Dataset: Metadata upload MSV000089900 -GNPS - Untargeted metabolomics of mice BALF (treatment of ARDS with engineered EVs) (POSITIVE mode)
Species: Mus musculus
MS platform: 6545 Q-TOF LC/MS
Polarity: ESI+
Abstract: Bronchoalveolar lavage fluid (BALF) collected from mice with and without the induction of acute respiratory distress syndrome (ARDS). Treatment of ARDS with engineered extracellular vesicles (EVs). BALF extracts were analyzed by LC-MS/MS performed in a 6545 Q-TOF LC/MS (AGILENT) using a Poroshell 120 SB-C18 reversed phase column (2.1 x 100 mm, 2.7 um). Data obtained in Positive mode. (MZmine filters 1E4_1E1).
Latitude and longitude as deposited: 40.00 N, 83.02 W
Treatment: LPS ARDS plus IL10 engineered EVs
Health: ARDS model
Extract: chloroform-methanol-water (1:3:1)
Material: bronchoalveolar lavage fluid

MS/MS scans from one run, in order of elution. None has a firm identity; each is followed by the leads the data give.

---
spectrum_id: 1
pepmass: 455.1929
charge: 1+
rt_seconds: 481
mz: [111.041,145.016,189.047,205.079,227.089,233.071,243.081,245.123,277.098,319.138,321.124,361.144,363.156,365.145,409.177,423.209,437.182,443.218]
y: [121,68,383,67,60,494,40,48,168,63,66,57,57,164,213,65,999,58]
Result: Precursor loses H2O to 437.182. Ranked ion formulas (unconfirmed): C21H28N4NaO6+ 0.09. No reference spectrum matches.

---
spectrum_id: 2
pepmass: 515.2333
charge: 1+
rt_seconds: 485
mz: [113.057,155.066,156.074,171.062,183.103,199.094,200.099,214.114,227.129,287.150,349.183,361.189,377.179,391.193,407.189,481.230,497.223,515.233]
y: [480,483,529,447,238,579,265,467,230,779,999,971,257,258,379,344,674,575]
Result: Precursor loses H2O to 497.223. Formula: undetermined. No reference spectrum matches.

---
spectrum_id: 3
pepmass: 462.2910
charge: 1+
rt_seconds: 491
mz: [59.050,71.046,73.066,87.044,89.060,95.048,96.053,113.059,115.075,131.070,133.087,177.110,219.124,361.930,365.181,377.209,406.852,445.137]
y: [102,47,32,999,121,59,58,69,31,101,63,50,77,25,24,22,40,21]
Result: Likely formula C19H40O11 ([M+NH4]+, ion C19H44NO11+). Class: Organooxygen compounds.
Ranked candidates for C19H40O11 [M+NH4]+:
  COC(O)COCCOCCOCCOCCOCCOCCOCCOCCO (0.18)
  OCCOCCOCCOCCOCCOCCOCCOCCOCCOCO (0.05)
  other (0.77)
Peak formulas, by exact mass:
  59.050 = C3H7O+
  87.044 = C4H7O2+
  89.060 = C4H9O2+
  113.059 = C6H9O2+
  131.070 = C6H11O3+
  133.087 = C6H13O3+
  219.124 = C10H19O5+
